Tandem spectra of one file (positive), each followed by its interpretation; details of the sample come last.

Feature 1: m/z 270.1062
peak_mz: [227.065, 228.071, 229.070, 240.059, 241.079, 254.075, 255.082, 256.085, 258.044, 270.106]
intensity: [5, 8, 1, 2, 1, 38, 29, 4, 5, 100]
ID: Composition C15H16N3S+; not identified further. RT 3.6 min.

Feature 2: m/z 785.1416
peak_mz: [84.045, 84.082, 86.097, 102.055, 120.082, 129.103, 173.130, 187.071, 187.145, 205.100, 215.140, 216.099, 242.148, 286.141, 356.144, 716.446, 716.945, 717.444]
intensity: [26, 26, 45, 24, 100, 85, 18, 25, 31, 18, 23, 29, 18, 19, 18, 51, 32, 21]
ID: Fragments with one fitting formula: 129.103 C6H13N2O+, 120.082 C8H10N+, 102.055 C4H8NO2+, 86.097 C5H12N+. Commonly read as 120.082 (phenylalanine immonium), 86.097 (leucine or isoleucine immonium), though other structures fit. Formula: undetermined. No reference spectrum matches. RT 4.7 min.

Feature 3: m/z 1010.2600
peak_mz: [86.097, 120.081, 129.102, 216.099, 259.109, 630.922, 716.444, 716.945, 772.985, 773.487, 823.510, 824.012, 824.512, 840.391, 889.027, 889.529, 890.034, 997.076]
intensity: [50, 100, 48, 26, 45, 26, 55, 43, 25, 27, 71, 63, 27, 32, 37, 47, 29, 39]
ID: Fragments with one fitting formula: 120.081 C8H10N+, 86.097 C5H12N+. Commonly read as 120.081 (phenylalanine immonium), 86.097 (leucine or isoleucine immonium), though other structures fit. Formula: undetermined. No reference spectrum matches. RT 4.7 min.

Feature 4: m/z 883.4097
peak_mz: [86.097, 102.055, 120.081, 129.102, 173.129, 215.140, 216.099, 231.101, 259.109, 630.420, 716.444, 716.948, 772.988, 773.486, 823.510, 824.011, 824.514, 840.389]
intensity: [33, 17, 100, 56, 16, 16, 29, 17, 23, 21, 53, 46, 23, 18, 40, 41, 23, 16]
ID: Fragments with one fitting formula: 173.129 C8H17N2O2+, 129.102 C6H13N2O+, 120.081 C8H10N+, 102.055 C4H8NO2+. Commonly read as 120.081 (phenylalanine immonium), though other structures fit. Formula: undetermined. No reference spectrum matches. RT 4.7 min.

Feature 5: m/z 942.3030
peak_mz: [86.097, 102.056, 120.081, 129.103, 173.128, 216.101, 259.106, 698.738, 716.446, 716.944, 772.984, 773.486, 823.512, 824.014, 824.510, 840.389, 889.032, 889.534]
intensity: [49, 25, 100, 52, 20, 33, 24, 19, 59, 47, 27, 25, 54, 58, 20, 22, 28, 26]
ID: Fragments with one fitting formula: 129.103 C6H13N2O+, 120.081 C8H10N+, 102.056 C4H8NO2+, 86.097 C5H12N+. Commonly read as 120.081 (phenylalanine immonium), 86.097 (leucine or isoleucine immonium), though other structures fit. Formula: undetermined. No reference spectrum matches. RT 4.7 min.

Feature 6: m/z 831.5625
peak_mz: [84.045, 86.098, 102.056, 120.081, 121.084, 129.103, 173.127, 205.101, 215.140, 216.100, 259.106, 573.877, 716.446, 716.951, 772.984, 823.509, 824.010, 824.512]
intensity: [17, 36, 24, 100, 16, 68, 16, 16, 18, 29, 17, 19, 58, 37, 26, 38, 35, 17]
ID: Fragments with one fitting formula: 129.103 C6H13N2O+, 120.081 C8H10N+, 102.056 C4H8NO2+. Commonly read as 120.081 (phenylalanine immonium), though other structures fit. Formula: undetermined. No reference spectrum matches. RT 4.7 min.

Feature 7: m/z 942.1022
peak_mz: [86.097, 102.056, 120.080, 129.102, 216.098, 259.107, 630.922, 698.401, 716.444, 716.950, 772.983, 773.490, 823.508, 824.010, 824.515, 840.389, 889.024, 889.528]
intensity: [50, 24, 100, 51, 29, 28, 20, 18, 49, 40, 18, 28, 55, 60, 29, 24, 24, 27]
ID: Fragments with one fitting formula: 129.102 C6H13N2O+, 120.080 C8H10N+, 102.056 C4H8NO2+, 86.097 C5H12N+. Commonly read as 120.080 (phenylalanine immonium), 86.097 (leucine or isoleucine immonium), though other structures fit. Formula: undetermined. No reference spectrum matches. RT 4.7 min.

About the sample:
Organism or sample type: Homo sapiens
Acquired on: impact
Sample metadata: clinical group: inflammatory bowel disease; material: intestinal biopsy
Accession: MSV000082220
